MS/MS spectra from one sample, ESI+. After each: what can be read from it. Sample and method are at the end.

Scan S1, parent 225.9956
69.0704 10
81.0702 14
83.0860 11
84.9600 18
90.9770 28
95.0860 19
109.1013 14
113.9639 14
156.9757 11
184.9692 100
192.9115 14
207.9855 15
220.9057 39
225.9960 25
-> Precursor loses H2O to 207.9855. No formula scored well. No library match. Observed at 2.1 min.

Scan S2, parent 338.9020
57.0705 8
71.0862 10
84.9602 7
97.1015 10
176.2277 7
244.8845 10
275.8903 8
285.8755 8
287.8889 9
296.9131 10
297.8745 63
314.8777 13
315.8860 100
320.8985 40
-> Reads as inorganic or metal-containing ion. Confidence 0.80. Observed at 2.1 min.

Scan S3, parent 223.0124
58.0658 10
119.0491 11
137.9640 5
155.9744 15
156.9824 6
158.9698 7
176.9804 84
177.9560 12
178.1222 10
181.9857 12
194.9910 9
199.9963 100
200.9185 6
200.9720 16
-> Precursor loses C2H7N to 177.9560. By mass alone: 58.0658 C3H8N+. No formula scored well. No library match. Observed at 2.1 min.

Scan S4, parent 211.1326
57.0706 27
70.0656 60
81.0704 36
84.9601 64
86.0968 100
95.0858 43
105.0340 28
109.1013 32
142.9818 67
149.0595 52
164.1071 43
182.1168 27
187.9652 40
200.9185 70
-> By mass alone: 109.1013 C8H13+, 95.0858 C7H11+, 86.0968 C5H12N+, 81.0704 C6H9+, 57.0706 C4H9+. No formula scored well. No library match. Observed at 2.1 min.

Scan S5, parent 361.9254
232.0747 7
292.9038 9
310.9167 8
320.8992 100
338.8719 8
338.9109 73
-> Reads as inorganic or metal-containing ion. Confidence 0.80. Observed at 2.2 min.

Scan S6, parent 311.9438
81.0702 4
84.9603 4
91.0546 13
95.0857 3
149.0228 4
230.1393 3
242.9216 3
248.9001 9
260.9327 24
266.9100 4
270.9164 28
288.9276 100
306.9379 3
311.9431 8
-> Reads as inorganic or metal-containing ion. Confidence 0.80. Observed at 2.3 min.

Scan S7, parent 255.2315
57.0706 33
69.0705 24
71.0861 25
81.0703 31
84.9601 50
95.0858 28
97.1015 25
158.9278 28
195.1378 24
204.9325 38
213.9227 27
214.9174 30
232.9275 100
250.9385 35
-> The ion is C16H31O2+. Some main peaks are unassigned, so the spectrum may be mixed. Observed at 2.3 min.

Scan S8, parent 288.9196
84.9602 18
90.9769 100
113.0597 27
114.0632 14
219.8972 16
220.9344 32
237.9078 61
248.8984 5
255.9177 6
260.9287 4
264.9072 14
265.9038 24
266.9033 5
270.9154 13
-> Reads as inorganic or metal-containing ion. Confidence 0.80. Observed at 2.4 min.

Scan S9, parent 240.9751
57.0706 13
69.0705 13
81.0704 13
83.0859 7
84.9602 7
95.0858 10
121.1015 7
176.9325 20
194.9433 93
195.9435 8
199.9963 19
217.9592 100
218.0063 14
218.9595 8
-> No formula scored well. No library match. Observed at 2.4 min.

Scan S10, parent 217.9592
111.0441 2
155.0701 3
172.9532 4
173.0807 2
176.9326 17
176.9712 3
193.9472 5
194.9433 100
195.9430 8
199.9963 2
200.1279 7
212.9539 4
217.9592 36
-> Reads as inorganic or metal-containing ion. Confidence 0.80. Observed at 2.4 min.

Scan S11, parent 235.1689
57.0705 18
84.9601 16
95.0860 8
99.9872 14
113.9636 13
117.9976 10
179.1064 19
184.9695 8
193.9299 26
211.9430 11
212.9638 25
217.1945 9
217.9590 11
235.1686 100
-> Ion C15H23O2+, likely [M+H]+ of C15H22O2; structure open. Observed at 2.4 min.

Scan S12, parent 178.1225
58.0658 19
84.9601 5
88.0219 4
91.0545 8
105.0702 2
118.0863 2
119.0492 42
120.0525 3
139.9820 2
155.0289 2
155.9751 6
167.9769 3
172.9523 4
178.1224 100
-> Ion C11H16NO+, likely [M+H]+ of C11H15NO; structure open. This scan alone may not settle the call. Confidence 0.86. Observed at 2.4 min.
Fragment ions: 178.1224 C11H16NO+ (precursor) | 119.0492 C8H7O+ (C3H9N lost) | 91.0545 C7H7+ (C4H9NO lost) | 58.0658 C3H8N+

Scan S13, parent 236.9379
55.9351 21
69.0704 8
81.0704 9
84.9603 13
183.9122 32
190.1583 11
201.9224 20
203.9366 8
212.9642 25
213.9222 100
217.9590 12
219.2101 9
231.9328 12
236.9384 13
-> Reads as inorganic or metal-containing ion. Confidence 0.65. Observed at 2.4 min.

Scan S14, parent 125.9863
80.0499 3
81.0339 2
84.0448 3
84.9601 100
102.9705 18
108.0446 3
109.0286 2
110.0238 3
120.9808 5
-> Probably not a sample metabolite as such: calcium adduct ion, CaC3H4NO2+. Confidence 0.65. Observed at 2.4 min.

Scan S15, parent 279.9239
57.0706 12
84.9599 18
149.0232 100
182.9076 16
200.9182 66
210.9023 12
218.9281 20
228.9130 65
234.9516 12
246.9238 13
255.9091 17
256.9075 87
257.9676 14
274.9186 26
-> Reads as inorganic or metal-containing ion. Confidence 0.80. Observed at 2.4 min.

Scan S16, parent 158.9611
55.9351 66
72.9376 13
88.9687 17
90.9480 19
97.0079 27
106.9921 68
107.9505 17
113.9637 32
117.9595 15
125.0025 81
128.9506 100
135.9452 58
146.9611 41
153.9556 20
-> Reads as inorganic or metal-containing ion. Confidence 0.80. Observed at 2.5 min.

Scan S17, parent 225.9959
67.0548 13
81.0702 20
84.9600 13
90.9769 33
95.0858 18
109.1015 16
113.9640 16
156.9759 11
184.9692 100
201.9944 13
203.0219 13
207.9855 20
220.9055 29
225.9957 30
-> Precursor loses H2O to 207.9855. No formula scored well. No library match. Observed at 2.5 min.

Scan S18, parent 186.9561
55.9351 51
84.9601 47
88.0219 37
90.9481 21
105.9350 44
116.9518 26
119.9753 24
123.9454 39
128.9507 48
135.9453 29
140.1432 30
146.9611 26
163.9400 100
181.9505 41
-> Reads as inorganic or metal-containing ion. Confidence 0.80. Observed at 2.5 min.

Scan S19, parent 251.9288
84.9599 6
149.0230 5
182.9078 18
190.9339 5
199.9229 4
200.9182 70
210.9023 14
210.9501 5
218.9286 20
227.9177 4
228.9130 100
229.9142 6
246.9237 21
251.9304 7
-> Reads as inorganic or metal-containing ion. Confidence 0.80. Observed at 2.5 min.

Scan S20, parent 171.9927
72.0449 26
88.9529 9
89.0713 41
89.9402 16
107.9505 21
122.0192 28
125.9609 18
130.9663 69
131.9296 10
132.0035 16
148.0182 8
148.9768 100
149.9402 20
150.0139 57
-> Reads as inorganic or metal-containing ion. Confidence 0.80. Observed at 2.5 min.

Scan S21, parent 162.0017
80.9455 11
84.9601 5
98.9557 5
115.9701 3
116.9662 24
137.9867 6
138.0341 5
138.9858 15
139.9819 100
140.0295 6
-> Reads as inorganic or metal-containing ion. Confidence 0.80. Observed at 2.6 min.

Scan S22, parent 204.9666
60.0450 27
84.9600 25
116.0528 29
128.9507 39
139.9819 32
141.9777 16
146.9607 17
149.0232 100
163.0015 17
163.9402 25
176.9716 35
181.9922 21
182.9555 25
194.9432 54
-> Reads as inorganic or metal-containing ion. This scan alone may not settle the call. Confidence 0.78. Observed at 2.6 min.

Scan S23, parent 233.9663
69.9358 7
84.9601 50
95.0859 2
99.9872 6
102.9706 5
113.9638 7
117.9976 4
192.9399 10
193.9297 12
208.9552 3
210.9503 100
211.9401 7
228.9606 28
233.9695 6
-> Reads as inorganic or metal-containing ion. Confidence 0.80. Observed at 2.6 min.

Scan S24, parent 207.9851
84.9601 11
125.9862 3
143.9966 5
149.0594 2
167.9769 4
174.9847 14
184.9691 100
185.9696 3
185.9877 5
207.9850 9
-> Reads as inorganic or metal-containing ion. Confidence 0.80. Observed at 2.6 min.

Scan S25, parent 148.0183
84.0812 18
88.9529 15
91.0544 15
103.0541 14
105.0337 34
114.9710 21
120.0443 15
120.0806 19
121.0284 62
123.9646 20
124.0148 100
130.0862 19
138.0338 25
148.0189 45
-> No formula scored well. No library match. Observed at 2.7 min.

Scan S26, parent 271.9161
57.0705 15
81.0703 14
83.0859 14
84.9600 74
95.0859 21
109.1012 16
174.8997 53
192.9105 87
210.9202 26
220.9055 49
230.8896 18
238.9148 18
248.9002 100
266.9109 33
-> Reads as inorganic or metal-containing ion. Confidence 0.80. Observed at 2.8 min.

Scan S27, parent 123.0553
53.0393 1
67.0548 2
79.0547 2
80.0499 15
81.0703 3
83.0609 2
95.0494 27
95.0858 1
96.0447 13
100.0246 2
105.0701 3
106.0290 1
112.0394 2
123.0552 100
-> The ion is C6H7N2O+. Observed at 2.8 min.

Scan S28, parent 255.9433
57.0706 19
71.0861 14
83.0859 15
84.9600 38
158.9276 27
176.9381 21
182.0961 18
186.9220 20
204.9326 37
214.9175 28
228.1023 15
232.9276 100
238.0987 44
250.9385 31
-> No formula scored well. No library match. Observed at 2.8 min.

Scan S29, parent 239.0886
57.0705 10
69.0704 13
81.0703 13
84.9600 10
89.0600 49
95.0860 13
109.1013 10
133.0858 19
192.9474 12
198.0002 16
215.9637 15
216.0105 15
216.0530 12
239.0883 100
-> Ion C10H16NaO5+, likely [M+Na]+ of C10H16O5; structure open. This scan alone may not settle the call. Confidence 0.87. Observed at 2.8 min.
Fragment ions: 239.0883 C10H16NaO5+ (precursor) | 133.0858 C6H13O3+ | 109.1013 C8H13+ | 95.0860 C7H11+ | 89.0600 C4H9O2+ | 81.0703 C6H9+ | 69.0704 C5H9+ | 57.0705 C4H9+

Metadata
Mass spectrometer: Q Exactive
Method: C18 positive ESI Q Exactive Plus
Run type: standard
Project: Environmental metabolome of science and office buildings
Keywords: built environment
MassIVE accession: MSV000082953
